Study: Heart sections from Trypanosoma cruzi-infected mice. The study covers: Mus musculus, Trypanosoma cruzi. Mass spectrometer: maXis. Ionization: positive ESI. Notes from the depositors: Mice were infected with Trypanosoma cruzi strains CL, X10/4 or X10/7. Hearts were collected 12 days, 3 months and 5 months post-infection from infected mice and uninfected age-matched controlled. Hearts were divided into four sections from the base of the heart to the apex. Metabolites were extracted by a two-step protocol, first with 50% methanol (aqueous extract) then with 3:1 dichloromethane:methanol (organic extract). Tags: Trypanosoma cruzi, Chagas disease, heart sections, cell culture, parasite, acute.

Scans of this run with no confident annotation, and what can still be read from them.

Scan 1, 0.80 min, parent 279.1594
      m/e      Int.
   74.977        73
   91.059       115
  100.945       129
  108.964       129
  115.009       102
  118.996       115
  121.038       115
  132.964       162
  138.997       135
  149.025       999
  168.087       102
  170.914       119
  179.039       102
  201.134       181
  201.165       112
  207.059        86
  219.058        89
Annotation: Composition C16H23O4+; not identified further. This scan alone may not settle the call. Much of the strong signal is not assigned to this ion.

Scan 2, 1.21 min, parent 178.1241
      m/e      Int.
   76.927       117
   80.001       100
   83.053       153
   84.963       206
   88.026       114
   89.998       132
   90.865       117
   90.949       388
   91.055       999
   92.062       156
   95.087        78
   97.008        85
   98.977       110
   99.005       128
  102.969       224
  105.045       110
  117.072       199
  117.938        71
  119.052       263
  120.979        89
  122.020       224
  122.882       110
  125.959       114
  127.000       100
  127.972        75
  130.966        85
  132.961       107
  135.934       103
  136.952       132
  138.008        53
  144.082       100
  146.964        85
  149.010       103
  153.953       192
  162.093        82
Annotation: Best ion formula, uncertain: C11H16NO+. Much of the strong signal is not assigned to this ion.

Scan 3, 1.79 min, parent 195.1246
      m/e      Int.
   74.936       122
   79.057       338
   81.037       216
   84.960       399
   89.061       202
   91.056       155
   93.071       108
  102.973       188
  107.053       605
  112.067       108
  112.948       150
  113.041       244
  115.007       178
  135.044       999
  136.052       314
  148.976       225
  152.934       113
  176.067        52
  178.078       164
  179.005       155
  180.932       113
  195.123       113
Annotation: Mass differences fit C3H9N to 136.052.
